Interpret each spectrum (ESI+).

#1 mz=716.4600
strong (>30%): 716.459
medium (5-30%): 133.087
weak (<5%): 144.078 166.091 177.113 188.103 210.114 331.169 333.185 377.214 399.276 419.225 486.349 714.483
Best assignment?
Ion formula probably C34H70NO12S+. This scan alone may not settle the call. tR 9.8 min.

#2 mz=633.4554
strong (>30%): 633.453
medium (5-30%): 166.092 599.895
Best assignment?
Composition C32H66NaO10+; not identified further. Another ion of the same compound would help confirm this. tR 9.5 min.

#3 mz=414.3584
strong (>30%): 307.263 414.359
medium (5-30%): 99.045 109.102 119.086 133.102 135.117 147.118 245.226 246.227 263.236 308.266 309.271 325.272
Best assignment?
Ion formula probably C24H48NO4+. Much of the strong signal is not assigned to this ion. tR 6.9 min.

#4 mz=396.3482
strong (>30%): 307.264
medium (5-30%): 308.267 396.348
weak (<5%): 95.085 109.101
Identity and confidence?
Ion formula probably C24H46NO3+. tR 8.0 min.
Possible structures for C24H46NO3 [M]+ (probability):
CCCCCC=CCC=CCCCCCCCC(=O)OCC[N+](C)(C)CCO (in silico) 0.16
not listed 0.84
Peak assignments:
396.348 C24H46NO3+ (precursor)
307.264 C20H35O2+
95.085 C7H11+

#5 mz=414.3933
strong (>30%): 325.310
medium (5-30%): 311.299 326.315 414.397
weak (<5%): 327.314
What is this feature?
C25H52NO3+; most likely C25H52NO3 as [M]+. No structure assigned. tR 9.3 min.
Possible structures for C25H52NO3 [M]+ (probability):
CCCCCCCCCCCCCCCCCC(=O)OCCC[N+](C)(C)CCO (in silico) 0.11
not listed 0.89
Peak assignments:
414.397 C25H52NO3+ (precursor)
325.310 C21H41O2+

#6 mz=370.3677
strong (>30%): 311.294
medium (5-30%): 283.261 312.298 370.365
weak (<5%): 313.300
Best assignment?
[M]+ of C23H48NO2; probably Choline stearate, CCCCCCCCCCCCCCCCCC(=O)OCC[N+](C)(C)C or a near isomer. Class: Organonitrogen compounds. tR 9.3 min.
Possible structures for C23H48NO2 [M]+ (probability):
Choline stearate, CCCCCCCCCCCCCCCCCC(=O)OCC[N+](C)(C)C 0.80
not listed 0.20
Peak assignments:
370.365 C23H48NO2+ (precursor)
311.294 C20H39O2+
283.261 C18H35O2+

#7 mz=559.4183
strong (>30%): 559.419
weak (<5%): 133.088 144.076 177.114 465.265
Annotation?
Ion formula probably C29H60NaO8+. Another ion of the same compound would help confirm this. tR 10.0 min.

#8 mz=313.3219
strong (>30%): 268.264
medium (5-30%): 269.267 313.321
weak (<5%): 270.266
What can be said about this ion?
[M+H]+ of C19H40N2O; probably N-[3-(dimethylamino)propyl]tetradecanamide, CCCCCCCCCCCCCC(=O)NCCCN(C)C or a near isomer. Class: Fatty Acyls. tR 7.0 min.
Possible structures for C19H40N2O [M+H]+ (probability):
N-[3-(dimethylamino)propyl]tetradecanamide, CCCCCCCCCCCCCC(=O)NCCCN(C)C 0.81
not listed 0.19
Peak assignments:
313.321 C19H41N2O+ (precursor)
268.264 C17H34NO+

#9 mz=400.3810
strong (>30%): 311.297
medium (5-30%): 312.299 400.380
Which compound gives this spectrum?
[M]+ of C24H50NO3; a weak lead is 2-hydroxyethyl-dimethyl-(2-octadecanoyloxyethyl)azanium, CCCCCCCCCCCCCCCCCC(=O)OCC[N+](C)(C)CCO or something close to it. tR 8.8 min.
Possible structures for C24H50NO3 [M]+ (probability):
2-hydroxyethyl-dimethyl-(2-octadecanoyloxyethyl)azanium, CCCCCCCCCCCCCCCCCC(=O)OCC[N+](C)(C)CCO 0.59
not listed 0.41
Peak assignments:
400.380 C24H50NO3+ (precursor)
311.297 C20H39O2+

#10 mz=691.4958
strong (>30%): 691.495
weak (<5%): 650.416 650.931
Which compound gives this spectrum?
Ion formula probably C35H72NaO11+. This scan alone may not settle the call. tR 9.9 min.

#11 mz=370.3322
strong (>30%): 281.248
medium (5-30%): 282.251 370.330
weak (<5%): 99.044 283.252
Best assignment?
C22H44NO3+; most likely C22H44NO3 as [M]+. No structure assigned. tR 7.8 min.
Possible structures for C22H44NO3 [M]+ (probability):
CCCCCCC=CCCCCCCCC(=O)OCC[N+](C)(C)CCO (in silico) 0.19
not listed 0.81
Peak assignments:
370.330 C22H44NO3+ (precursor)
281.248 C18H33O2+
99.044 C5H7O2+

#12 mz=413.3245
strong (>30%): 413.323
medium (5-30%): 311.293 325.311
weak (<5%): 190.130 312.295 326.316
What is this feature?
C22H46NaO5+; most likely C22H46O5 as [M+Na]+. No structure assigned. Another ion of the same compound would help confirm this. tR 9.6 min.
Peak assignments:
413.323 C22H46NaO5+ (precursor)
325.311 C21H41O2+
311.293 C20H39O2+

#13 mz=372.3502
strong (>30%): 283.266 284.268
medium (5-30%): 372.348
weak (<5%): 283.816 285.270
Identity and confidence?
[M]+ of C22H46NO3; a weak lead is 2-hexadecanoyloxyethyl-(2-hydroxyethyl)-dimethylazanium, CCCCCCCCCCCCCCCC(=O)OCC[N+](C)(C)CCO or something close to it. Class: Organonitrogen compounds. tR 8.1 min.
Possible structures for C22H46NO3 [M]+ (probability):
2-hexadecanoyloxyethyl-(2-hydroxyethyl)-dimethylazanium, CCCCCCCCCCCCCCCC(=O)OCC[N+](C)(C)CCO 0.63
not listed 0.37
Peak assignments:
372.348 C22H46NO3+ (precursor)
283.266 C18H35O2+

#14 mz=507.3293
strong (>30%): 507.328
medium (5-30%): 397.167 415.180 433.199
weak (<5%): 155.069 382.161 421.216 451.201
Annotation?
Ion formula probably C29H47O7+. This scan alone may not settle the call. tR 8.4 min.

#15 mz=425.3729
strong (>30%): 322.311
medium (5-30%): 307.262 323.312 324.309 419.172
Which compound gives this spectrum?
[M+H]+ of C25H48N2O3; a weak lead is CCCCCCCCC=CCCCCCCCC(=O)NCCC[N+](C)(C)CC(=O)[O-] or something close to it. tR 7.9 min.
Possible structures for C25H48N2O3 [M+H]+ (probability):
CCCCCCCCC=CCCCCCCCC(=O)NCCC[N+](C)(C)CC(=O)[O-] 0.69
not listed 0.31
Peak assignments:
322.311 C21H40NO+
307.262 C20H35O2+

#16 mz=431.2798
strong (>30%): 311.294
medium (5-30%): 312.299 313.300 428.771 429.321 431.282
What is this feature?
Composition C26H39O5+; not identified further. This scan alone may not settle the call. tR 8.9 min.

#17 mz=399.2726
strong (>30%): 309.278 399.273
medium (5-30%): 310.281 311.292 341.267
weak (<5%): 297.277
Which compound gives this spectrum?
Tentative formulas, best first: C22H39O6+ 0.40. tR 8.7 min.

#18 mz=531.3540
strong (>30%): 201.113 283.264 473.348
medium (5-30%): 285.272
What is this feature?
Ion formula probably C26H52NaO9+. This scan alone may not settle the call. tR 8.6 min.
Possible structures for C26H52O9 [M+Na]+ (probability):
CCCCCCCCCCCCOCCOCCOCCOCCOCCOCCOCC(=O)O 0.37
not listed 0.63
Peak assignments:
283.264 C18H35O2+
201.113 C10H17O4+

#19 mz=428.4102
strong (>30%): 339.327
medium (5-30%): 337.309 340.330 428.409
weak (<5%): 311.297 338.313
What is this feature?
C26H54NO3+; most likely C26H54NO3 as [M]+. No structure assigned. tR 9.2 min.
Possible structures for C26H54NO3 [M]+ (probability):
CCCCCCCCCCCCCCCCCCCC(=O)OCC[N+](C)(C)CCO (in silico) 0.17
not listed 0.83
Peak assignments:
428.409 C26H54NO3+ (precursor)
339.327 C22H43O2+

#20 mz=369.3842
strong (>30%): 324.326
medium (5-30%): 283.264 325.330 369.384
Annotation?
[M+H]+ of C23H48N2O; probably Stearamidopropyl dimethylamine, CCCCCCCCCCCCCCCCCC(=O)NCCCN(C)C or a near isomer. Class: Fatty Acyls. tR 8.5 min.
Possible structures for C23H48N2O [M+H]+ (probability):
Stearamidopropyl dimethylamine, CCCCCCCCCCCCCCCCCC(=O)NCCCN(C)C 0.80
not listed 0.20
Peak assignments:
369.384 C23H49N2O+ (precursor)
324.326 C21H42NO+

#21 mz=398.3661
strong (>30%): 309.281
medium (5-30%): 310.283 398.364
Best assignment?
[M]+ of C24H48NO3; a weak lead is CCCCCCCCC=CCCCCCCCC(=O)OCC[N+](C)(C)CCO or something close to it. Class: Fatty Acyls. tR 8.4 min.
Possible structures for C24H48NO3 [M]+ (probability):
CCCCCCCCC=CCCCCCCCC(=O)OCC[N+](C)(C)CCO 0.58
not listed 0.42
Peak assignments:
398.364 C24H48NO3+ (precursor)
309.281 C20H37O2+

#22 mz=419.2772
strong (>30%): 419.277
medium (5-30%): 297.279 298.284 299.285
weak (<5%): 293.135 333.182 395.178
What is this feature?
Ion formula probably C23H40NaO5+. Another ion of the same compound would help confirm this. tR 8.4 min.
Peak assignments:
419.277 C23H40NaO5+ (precursor)
297.279 C19H37O2+
293.135 C14H22NaO5+

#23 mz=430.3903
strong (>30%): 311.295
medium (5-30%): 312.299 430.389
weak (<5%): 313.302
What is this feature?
[M]+ of C25H52NO4; a weak lead is bis(2-hydroxyethyl)-methyl-(2-octadecanoyloxyethyl)azanium, CCCCCCCCCCCCCCCCCC(=O)OCC[N+](C)(CCO)CCO or something close to it. tR 8.8 min.
Possible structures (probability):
bis(2-hydroxyethyl)-methyl-(2-octadecanoyloxyethyl)azanium, CCCCCCCCCCCCCCCCCC(=O)OCC[N+](C)(CCO)CCO as [M]+ 0.62
2-(2-prop-2-enoxyethoxy)ethyl octadecanoate, C=CCOCCOCCOC(=O)CCCCCCCCCCCCCCCCC as [M+NH4]+ 0.04
2-[2-[2-(methylamino)ethoxy]ethoxy]ethyl octadecanoate, CCCCCCCCCCCCCCCCCC(=O)OCCOCCOCCNC as [M+H]+ 0.03
not listed 0.31
Peak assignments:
430.389 C25H52NO4+ (precursor)
311.295 C20H39O2+

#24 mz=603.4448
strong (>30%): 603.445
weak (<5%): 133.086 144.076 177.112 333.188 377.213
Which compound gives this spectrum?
C31H64NaO9+; most likely C31H64O9 as [M+Na]+. No structure assigned. tR 10.0 min.
Possible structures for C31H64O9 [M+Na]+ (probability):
CCCCCCCCCCCCCOCCOCCOCCOCCOCCOCCOCCOCCOCC 0.16
CCCCCCCCCCCCCCCOCCOCCOCCOCCOCCOCCOCCOCCO 0.05
CCCCCCCCCCCCOCC(C)OCC(C)OCC(C)OCCOCCOCCOCCOCCO 0.04
not listed 0.75
Peak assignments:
603.445 C31H64NaO9+ (precursor)
377.213 C16H34NaO8+
333.188 C14H30NaO7+

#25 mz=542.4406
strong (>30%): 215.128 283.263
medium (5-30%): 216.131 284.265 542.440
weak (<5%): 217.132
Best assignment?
Ion formula probably C31H60NO6+. tR 8.7 min.
Possible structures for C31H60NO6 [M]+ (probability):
CCCCCCCCCCCCCCCC(=O)OCC[N+](C)(C)CCOC(=O)CCCCCCCC(=O)O (in silico) 0.15
not listed 0.85
Peak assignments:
542.440 C31H60NO6+ (precursor)
283.263 C18H35O2+
215.128 C11H19O4+

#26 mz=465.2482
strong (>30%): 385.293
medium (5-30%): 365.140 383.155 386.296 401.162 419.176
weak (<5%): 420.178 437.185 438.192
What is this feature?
[M+Na]+ of C20H42O8S; a weak lead is CCCCCCCCCCCCOCCOCCOCCOCCOS(=O)(=O)O or something close to it. tR 7.8 min.
Possible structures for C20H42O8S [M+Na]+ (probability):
CCCCCCCCCCCCOCCOCCOCCOCCOS(=O)(=O)O 0.66
not listed 0.34
Peak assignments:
385.293 C20H42NaO5+

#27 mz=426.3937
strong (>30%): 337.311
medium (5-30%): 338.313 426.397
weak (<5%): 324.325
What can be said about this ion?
Ion formula probably C26H52NO3+. tR 9.2 min.
Peak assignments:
426.397 C26H52NO3+ (precursor)
337.311 C22H41O2+
324.325 C21H42NO+

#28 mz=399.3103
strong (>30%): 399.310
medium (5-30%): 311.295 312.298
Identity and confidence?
[M+Na]+ of C21H44O5; a weak lead is 2-[2-[2-(2-tridecan-7-yloxyethoxy)ethoxy]ethoxy]ethanol, CCCCCCC(CCCCCC)OCCOCCOCCOCCO or something close to it. Class: Organooxygen compounds. Another ion of the same compound would help confirm this. tR 9.2 min.
Peak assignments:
399.310 C21H44NaO5+ (precursor)
311.295 C20H39O2+

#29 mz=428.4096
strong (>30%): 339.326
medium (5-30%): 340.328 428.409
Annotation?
C26H54NO3+; most likely C26H54NO3 as [M]+. No structure assigned. tR 9.8 min.
Possible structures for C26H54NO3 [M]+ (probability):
CCCCCCCCCCCCCCCCCCCC(=O)OCC[N+](C)(C)CCO (in silico) 0.17
not listed 0.83
Peak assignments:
428.409 C26H54NO3+ (precursor)
339.326 C22H43O2+

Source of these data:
Source given for the study: Homo sapiens
MS platform: maXis
Preparation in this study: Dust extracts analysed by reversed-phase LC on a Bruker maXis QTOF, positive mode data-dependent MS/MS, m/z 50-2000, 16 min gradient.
Run details: health: asthma; material: child mattress dust
Project: Mattress Dust
